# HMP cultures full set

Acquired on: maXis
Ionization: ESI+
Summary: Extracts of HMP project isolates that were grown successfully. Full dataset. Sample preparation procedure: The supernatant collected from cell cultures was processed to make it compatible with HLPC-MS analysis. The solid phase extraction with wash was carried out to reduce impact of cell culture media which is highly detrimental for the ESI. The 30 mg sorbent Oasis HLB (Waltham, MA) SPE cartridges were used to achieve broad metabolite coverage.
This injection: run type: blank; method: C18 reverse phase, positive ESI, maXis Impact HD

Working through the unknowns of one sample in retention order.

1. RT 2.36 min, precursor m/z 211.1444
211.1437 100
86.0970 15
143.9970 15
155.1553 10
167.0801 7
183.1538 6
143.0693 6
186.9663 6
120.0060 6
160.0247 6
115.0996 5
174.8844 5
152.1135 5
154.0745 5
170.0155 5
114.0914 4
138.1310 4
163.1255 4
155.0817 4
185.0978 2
Tentatively Cyclo(proline-leucine), CC(C)CC1NC(=O)C2CCCN2C1=O or a related isomer (C11H18N2O2, [M+H]+).

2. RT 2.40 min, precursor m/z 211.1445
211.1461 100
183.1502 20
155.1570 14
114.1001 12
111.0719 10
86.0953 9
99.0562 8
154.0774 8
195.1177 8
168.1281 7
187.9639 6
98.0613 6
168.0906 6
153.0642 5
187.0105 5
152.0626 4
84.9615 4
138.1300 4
Neutral losses: CO to 183.1502. Fragments with one fitting formula: 99.0562 C4H7N2O+, 86.0953 C5H12N+. No confident formula. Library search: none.

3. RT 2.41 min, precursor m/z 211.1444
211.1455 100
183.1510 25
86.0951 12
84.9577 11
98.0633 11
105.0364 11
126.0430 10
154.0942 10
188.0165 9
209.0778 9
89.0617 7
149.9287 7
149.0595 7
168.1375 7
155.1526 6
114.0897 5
Neutral losses: HNCO to 168.1375. Fragments with one fitting formula: 155.1526 C9H19N2+, 86.0951 C5H12N+. No confident formula. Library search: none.

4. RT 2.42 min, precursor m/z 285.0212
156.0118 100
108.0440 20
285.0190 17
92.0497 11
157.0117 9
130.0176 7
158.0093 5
[M+H]+ of C10H9ClN4O2S, probably Sulfachloropyridazine, Nc1ccc(S(=O)(=O)Nc2ccc(Cl)nn2)cc1.
Assigned peaks: m/z 92.0497 C6H6N+ from *c1ccc(N)cc1; m/z 108.0440 C6H6NO+; m/z 156.0118 C6H6NO2S+ from *S(=O)(=O)c1ccc(N)cc1; m/z 285.0190 C10H10ClN4O2S+ precursor
Ranked candidates for C10H9ClN4O2S [M+H]+: Sulfachloropyridazine, Nc1ccc(S(=O)(=O)Nc2ccc(Cl)nn2)cc1 (0.89); Sulfaclozine, Nc1ccc(S(=O)(=O)Nc2cncc(Cl)n2)cc1 (0.04); other (0.07)

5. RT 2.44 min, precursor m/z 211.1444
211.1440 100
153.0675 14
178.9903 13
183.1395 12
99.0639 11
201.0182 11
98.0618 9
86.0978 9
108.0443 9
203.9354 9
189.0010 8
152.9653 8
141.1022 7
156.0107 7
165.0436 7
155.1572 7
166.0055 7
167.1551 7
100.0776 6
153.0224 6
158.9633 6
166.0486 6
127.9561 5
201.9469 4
Ion formula C11H19N2O2+; adduct and structure open. A better scan would help confirm this.

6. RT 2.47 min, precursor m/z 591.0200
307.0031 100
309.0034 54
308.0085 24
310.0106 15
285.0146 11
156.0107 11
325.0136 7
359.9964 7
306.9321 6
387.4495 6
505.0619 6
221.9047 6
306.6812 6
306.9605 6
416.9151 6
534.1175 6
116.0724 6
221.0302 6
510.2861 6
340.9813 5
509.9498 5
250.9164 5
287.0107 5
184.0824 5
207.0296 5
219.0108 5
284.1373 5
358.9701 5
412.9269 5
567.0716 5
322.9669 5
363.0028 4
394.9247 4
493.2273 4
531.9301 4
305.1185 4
Ion formula C20H18Cl2N8NaO4S2+; adduct and structure open. A better scan would help confirm this.
Assigned peaks: m/z 184.0824 C6H10N5O2+; m/z 221.9047 C3H2ClNNaO3S2+; m/z 284.1373 C16H18N3O2+; m/z 505.0619 C19H18ClN8O3S2+ (loss of CClNaO)

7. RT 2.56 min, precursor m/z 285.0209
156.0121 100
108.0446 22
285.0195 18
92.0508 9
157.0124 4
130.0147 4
[M+H]+ of C10H9ClN4O2S, probably Sulfachloropyridazine, Nc1ccc(S(=O)(=O)Nc2ccc(Cl)nn2)cc1. Likely class: Benzene and substituted derivatives.
Assigned peaks: m/z 108.0446 C6H6NO+; m/z 156.0121 C6H6NO2S+ from *S(=O)(=O)c1ccc(N)cc1; m/z 285.0195 C10H10ClN4O2S+ precursor
Ranked candidates for C10H9ClN4O2S [M+H]+: Sulfachloropyridazine, Nc1ccc(S(=O)(=O)Nc2ccc(Cl)nn2)cc1 (0.89); Sulfaclozine, Nc1ccc(S(=O)(=O)Nc2cncc(Cl)n2)cc1 (0.04); other (0.07)

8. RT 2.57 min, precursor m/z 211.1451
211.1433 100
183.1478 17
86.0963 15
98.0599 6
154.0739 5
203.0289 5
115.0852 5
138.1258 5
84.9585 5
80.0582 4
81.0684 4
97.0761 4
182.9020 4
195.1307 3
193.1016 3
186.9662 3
C11H19N2O2+; most likely C11H18N2O2 as [M+H]+. No structure assigned. Likely class: Carboxylic acids and derivatives.
Assigned peaks: m/z 86.0963 C5H12N+; m/z 97.0761 C5H9N2+; m/z 98.0599 C5H8NO+; m/z 115.0852 C5H11N2O+ (loss of C6H8O); m/z 154.0739 C7H10N2O2+•; m/z 183.1478 C10H19N2O+ (loss of CO); m/z 211.1433 C11H19N2O2+ precursor
Ranked candidates for C11H18N2O2 [M+H]+: Cyclo(proline-leucine), CC(C)CC1NC(=O)C2CCCN2C1=O (0.11); CCCCC1NC(=O)C2CCCN2C1=O (0.04); other (0.85)

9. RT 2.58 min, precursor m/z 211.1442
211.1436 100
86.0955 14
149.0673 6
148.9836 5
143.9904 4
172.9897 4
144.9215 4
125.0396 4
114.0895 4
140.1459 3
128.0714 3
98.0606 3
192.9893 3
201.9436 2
C11H19N2O2+; most likely C11H18N2O2 as [M+H]+. No structure assigned.

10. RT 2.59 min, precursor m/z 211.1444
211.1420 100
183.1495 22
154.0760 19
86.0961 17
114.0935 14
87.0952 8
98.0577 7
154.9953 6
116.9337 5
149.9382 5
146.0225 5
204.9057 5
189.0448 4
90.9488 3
Tentatively Cyclo(proline-leucine), CC(C)CC1NC(=O)C2CCCN2C1=O or a related isomer (C11H18N2O2, [M+H]+).

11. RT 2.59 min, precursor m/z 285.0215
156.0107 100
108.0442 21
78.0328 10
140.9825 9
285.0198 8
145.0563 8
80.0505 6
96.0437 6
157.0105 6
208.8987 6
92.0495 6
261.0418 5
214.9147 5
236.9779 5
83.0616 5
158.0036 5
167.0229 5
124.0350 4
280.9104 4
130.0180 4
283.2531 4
Tentatively Sulfaclozine, Nc1ccc(S(=O)(=O)Nc2cncc(Cl)n2)cc1 or a related isomer (C10H9ClN4O2S, [M+H]+). Likely class: Benzene and substituted derivatives.
Assigned peaks: m/z 78.0328 C5H4N+; m/z 92.0495 C6H6N+; m/z 96.0437 C5H6NO+; m/z 108.0442 C6H6NO+; m/z 156.0107 C6H6NO2S+; m/z 285.0198 C10H10ClN4O2S+ precursor
Ranked candidates for C10H9ClN4O2S [M+H]+: Sulfaclozine, Nc1ccc(S(=O)(=O)Nc2cncc(Cl)n2)cc1 (0.44); Sulfachloropyridazine, Nc1ccc(S(=O)(=O)Nc2ccc(Cl)nn2)cc1 (0.40); sulfachlorpyrazine, Nc1ccc(S(=O)(=O)Nc2cnc(Cl)cn2)cc1 (0.04); other (0.12)

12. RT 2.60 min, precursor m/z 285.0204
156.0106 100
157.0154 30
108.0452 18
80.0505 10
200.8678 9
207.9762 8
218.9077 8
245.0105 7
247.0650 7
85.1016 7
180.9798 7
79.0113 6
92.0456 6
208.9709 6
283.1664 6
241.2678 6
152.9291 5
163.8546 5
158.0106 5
Sulfaclozine, Nc1ccc(S(=O)(=O)Nc2cncc(Cl)n2)cc1 or a close isomer (C10H9ClN4O2S, [M+H]+). Likely class: Benzene and substituted derivatives. A better scan would help confirm this.
Assigned peaks: m/z 108.0452 C6H6NO+; m/z 156.0106 C6H6NO2S+; m/z 158.0106 C5H5ClN3O+
Ranked candidates for C10H9ClN4O2S [M+H]+: Sulfaclozine, Nc1ccc(S(=O)(=O)Nc2cncc(Cl)n2)cc1 (0.39); Sulfachloropyridazine, Nc1ccc(S(=O)(=O)Nc2ccc(Cl)nn2)cc1 (0.16); other (0.45)

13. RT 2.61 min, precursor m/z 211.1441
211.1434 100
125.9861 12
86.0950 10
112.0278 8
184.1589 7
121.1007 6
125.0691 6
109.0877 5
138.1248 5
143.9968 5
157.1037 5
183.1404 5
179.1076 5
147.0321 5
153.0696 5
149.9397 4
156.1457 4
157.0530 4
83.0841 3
Ion formula C11H19N2O2+; adduct and structure open. A better scan would help confirm this.

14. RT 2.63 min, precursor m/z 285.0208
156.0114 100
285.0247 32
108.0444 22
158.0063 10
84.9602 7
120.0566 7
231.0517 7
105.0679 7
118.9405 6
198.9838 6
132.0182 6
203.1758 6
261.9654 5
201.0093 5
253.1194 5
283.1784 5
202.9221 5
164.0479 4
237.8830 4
Tentatively Sulfaclozine, Nc1ccc(S(=O)(=O)Nc2cncc(Cl)n2)cc1 or a related isomer (C10H9ClN4O2S, [M+H]+). Likely class: Benzene and substituted derivatives.
Assigned peaks: m/z 108.0444 C6H6NO+; m/z 156.0114 C6H6NO2S+; m/z 198.9838 C6H4ClN4S+ (loss of C4H6O2)
Ranked candidates for C10H9ClN4O2S [M+H]+: Sulfaclozine, Nc1ccc(S(=O)(=O)Nc2cncc(Cl)n2)cc1 (0.44); Sulfachloropyridazine, Nc1ccc(S(=O)(=O)Nc2ccc(Cl)nn2)cc1 (0.41); other (0.15)

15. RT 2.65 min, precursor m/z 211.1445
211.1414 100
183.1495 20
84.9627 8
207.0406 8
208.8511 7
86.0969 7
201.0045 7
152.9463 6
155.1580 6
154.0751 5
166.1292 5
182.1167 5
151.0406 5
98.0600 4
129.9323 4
Neutral losses: CO to 183.1495. Fragments with one fitting formula: 86.0969 C5H12N+. No confident formula. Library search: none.
